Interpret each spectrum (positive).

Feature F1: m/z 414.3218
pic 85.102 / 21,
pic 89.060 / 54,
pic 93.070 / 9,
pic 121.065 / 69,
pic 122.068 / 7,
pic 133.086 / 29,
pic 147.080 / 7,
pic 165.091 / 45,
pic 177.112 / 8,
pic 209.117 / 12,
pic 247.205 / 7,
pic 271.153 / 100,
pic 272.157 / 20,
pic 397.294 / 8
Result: Ion C23H44NO5+, likely [M+NH4]+ of C23H40O5; structure open. tR 6.8 min.
Possible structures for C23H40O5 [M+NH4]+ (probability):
- 0.30 CCCCCCC(C)(C)c1ccc(OCCOCCOCCOCCO)cc1
- 0.70 none of these
Peak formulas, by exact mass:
- 397.294 C23H41O5+ (NH3 lost)
- 271.153 C14H23O5+
- 209.117 C12H17O3+
- 165.091 C10H13O2+
- 147.080 C10H11O+
- 121.065 C8H9O+
- 93.070 C7H9+
- 85.102 C6H13+

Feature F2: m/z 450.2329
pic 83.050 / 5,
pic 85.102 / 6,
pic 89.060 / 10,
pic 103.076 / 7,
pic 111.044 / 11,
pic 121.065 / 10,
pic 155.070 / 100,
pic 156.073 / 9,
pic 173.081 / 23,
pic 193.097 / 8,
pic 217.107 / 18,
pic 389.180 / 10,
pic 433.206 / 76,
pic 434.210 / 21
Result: Likely 1,4,7,14,17,20-hexaoxacyclohexacosane-8,13,21,26-tetrone, O=C1CCCCC(=O)OCCOCCOC(=O)CCCCC(=O)OCCOCCO1 (C20H32O10, [M+NH4]+). tR 6.8 min.
Possible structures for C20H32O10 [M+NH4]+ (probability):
- 0.73 1,4,7,14,17,20-hexaoxacyclohexacosane-8,13,21,26-tetrone, O=C1CCCCC(=O)OCCOCCOC(=O)CCCCC(=O)OCCOCCO1
- 0.27 none of these
Peak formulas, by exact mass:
- 433.206 C20H33O10+ (NH3 lost)
- 389.180 C18H29O9+ (C2H7NO lost)
- 217.107 C10H17O5+
- 173.081 C8H13O4+
- 121.065 C8H9O+
- 111.044 C6H7O2+
- 103.076 C5H11O2+
- 89.060 C4H9O2+
- 85.102 C6H13+
- 83.050 C5H7O+

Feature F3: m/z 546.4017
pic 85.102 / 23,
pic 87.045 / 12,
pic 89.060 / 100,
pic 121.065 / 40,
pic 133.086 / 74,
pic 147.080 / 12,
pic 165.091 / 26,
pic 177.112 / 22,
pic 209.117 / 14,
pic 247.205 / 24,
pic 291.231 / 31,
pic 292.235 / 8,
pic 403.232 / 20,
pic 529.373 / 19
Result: Tentatively CCCCCCCCCc1ccc(OCCOCCOCCOCCOCCOCCOCCO)cc1 or a related isomer (C29H52O8, [M+NH4]+). tR 6.8 min.
Possible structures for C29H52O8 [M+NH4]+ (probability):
- 0.22 CCCCCCCCCc1ccc(OCCOCCOCCOCCOCCOCCOCCO)cc1
- 0.18 CCCCCCC(C)(C)c1ccc(OCCOCCOCCOCCOCCOCCOCCO)cc1
- 0.60 none of these
Peak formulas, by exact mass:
- 529.373 C29H53O8+ (NH3 lost)
- 403.232 C20H35O8+
- 291.231 C19H31O2+
- 247.205 C17H27O+
- 209.117 C12H17O3+
- 165.091 C10H13O2+
- 147.080 C10H11O+
- 121.065 C8H9O+
- 87.045 C4H7O2+
- 85.102 C6H13+

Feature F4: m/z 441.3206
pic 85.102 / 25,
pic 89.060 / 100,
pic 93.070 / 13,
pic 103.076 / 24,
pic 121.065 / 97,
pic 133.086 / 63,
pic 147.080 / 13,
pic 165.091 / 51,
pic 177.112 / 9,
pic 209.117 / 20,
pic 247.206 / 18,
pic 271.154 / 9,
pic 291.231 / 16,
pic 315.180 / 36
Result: Tentatively CCCCCCCCCc1ccc(OCCOCCOCCOCCOCCO)cc1 or a related isomer (C25H44O6, [M+H]+). tR 6.8 min.
Possible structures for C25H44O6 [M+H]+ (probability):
- 0.23 CCCCCCC(C)(C)c1ccc(OCCOCCOCCOCCOCCO)cc1
- 0.22 CCCCCCCCCc1ccc(OCCOCCOCCOCCOCCO)cc1
- 0.55 none of these
Peak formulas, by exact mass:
- 315.180 C16H27O6+
- 291.231 C19H31O2+
- 271.154 C14H23O5+
- 247.206 C17H27O+
- 209.117 C12H17O3+
- 165.091 C10H13O2+
- 147.080 C10H11O+
- 121.065 C8H9O+
- 103.076 C5H11O2+
- 93.070 C7H9+
- 85.102 C6H13+

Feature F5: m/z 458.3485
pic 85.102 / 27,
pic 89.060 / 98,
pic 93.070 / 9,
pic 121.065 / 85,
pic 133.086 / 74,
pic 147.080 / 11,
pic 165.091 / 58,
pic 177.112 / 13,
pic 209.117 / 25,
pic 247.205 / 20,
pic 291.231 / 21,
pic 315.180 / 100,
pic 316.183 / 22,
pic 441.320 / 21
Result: Tentatively CCCCCCCCCc1ccc(OCCOCCOCCOCCOCCO)cc1 or a related isomer (C25H44O6, [M+NH4]+). tR 6.8 min.
Possible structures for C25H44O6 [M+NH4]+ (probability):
- 0.28 CCCCCCC(C)(C)c1ccc(OCCOCCOCCOCCOCCO)cc1
- 0.14 CCCCCCCCCc1ccc(OCCOCCOCCOCCOCCO)cc1
- 0.58 none of these
Peak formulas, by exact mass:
- 441.320 C25H45O6+ (NH3 lost)
- 315.180 C16H27O6+
- 247.205 C17H27O+
- 209.117 C12H17O3+
- 165.091 C10H13O2+
- 147.080 C10H11O+
- 121.065 C8H9O+
- 93.070 C7H9+
- 85.102 C6H13+

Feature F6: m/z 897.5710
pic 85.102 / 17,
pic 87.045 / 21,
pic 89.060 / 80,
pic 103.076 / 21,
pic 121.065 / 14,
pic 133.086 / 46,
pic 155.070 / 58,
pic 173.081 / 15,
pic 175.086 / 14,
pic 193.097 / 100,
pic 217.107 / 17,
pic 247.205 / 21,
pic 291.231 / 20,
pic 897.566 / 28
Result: Small ions: 89.060 C4H9O2+, 87.045 C4H7O2+, 85.102 C6H13+. Commonly read as 89.060 (polyethylene glycol unit), though other structures fit. tR 6.8 min.

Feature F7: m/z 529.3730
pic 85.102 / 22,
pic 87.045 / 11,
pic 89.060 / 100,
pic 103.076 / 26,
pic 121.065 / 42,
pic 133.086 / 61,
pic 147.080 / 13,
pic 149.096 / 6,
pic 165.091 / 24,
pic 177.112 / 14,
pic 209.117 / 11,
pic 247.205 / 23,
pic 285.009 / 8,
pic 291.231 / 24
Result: Ion C29H53O8+, likely [M+H]+ of C29H52O8; structure open. tR 6.8 min.
Possible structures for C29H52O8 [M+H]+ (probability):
- 0.22 CCCCCCCCCc1ccc(OCCOCCOCCOCCOCCOCCOCCO)cc1
- 0.15 CCCCCCC(C)(C)c1ccc(OCCOCCOCCOCCOCCOCCOCCO)cc1
- 0.63 none of these
Peak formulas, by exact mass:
- 291.231 C19H31O2+
- 247.205 C17H27O+
- 209.117 C12H17O3+
- 165.091 C10H13O2+
- 149.096 C10H13O+
- 147.080 C10H11O+
- 121.065 C8H9O+
- 103.076 C5H11O2+
- 87.045 C4H7O2+
- 85.102 C6H13+

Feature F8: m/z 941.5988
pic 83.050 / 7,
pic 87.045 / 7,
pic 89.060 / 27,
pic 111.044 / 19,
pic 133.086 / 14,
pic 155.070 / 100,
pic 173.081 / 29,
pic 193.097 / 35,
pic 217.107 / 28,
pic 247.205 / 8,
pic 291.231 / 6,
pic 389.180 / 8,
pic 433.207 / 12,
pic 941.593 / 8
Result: Small ions: 89.060 C4H9O2+, 87.045 C4H7O2+. Commonly read as 89.060 (polyethylene glycol unit), though other structures fit. tR 6.9 min.

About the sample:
Sample origin: Homo sapiens
Acquired on: Q Exactive
Preparation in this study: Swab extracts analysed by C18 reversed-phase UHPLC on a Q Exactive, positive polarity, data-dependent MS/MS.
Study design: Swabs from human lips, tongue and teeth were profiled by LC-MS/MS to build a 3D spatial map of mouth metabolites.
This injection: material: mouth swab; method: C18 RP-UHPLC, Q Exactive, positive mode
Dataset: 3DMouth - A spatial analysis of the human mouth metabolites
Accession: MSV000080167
